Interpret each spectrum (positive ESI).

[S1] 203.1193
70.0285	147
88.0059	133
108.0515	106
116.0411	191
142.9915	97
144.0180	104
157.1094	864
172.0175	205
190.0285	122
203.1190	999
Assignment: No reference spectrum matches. No confident formula. Low-mass fragments fit 70.0285 C3H4NO+. RT = 20 s

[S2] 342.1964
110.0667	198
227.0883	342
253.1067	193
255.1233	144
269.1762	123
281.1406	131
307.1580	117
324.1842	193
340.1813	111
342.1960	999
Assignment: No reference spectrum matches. No confident formula. Precursor loses H2O to 324.1842, H2O + NH3 to 307.1580. RT = 24 s

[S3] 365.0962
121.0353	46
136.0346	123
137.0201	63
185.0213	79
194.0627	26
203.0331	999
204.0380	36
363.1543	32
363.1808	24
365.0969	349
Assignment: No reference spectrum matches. Candidate ion formulas, none certain: C11H17N4O10+ (73% of fragment height). RT = 26 s

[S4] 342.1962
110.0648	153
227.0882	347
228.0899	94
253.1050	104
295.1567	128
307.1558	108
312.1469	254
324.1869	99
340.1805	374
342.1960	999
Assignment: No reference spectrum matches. No confident formula. Precursor loses H2O + NH3 to 307.1558. RT = 27 s

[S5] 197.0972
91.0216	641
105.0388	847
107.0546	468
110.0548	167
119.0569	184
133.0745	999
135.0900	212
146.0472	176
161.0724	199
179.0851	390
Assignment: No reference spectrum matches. No confident formula. Precursor loses H2O to 179.0851. RT = 36 s

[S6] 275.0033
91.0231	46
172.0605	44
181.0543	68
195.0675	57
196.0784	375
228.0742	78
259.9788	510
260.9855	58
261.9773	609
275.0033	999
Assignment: Likely inorganic or metal-containing ion. RT = 46 s

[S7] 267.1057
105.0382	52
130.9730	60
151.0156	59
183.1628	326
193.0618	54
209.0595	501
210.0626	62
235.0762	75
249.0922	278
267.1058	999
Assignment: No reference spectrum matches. No confident formula. Precursor loses H2O to 249.0922, CH4O to 235.0762. RT = 53 s

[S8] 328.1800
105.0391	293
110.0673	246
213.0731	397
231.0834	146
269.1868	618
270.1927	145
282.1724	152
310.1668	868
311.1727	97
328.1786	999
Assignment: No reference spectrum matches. No confident formula. Precursor loses H2O to 310.1668, CH2O2 to 282.1724. RT = 53 s

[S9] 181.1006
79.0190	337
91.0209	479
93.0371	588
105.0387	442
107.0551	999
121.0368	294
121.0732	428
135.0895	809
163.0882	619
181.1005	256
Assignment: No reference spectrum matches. No confident formula. Precursor loses H2O to 163.0882. RT = 146 s

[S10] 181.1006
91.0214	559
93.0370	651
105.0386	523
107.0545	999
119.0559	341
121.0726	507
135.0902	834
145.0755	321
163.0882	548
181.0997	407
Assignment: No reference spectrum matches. No confident formula. Precursor loses H2O to 163.0882. RT = 147 s

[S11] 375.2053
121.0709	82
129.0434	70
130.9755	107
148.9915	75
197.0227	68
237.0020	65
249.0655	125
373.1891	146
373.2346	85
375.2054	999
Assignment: Best ion formula, uncertain: C19H27N4O4+. RT = 174 s

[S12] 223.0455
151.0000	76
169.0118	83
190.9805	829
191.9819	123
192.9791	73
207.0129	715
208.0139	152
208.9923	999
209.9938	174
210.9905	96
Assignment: Likely inorganic or metal-containing ion. This scan alone may not settle the call. RT = 183 s

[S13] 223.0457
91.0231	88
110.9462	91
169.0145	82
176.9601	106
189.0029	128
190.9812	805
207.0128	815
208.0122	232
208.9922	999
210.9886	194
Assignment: Likely inorganic or metal-containing ion. This scan alone may not settle the call. RT = 185 s

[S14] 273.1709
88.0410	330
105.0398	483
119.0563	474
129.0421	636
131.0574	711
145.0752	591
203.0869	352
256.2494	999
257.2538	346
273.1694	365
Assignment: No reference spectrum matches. No confident formula. RT = 220 s

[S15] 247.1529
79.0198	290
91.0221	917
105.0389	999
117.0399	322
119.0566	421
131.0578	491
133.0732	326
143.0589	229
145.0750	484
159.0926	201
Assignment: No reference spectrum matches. No confident formula. RT = 224 s

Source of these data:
Source: Rivulariaceae (cyanobacteria)
Mass spectrometer: maXis
Extract: crude extract
Method: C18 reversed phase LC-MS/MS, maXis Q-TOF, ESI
Title: Cyanobacteria extracts and fractions - LC-MSMS
Accession: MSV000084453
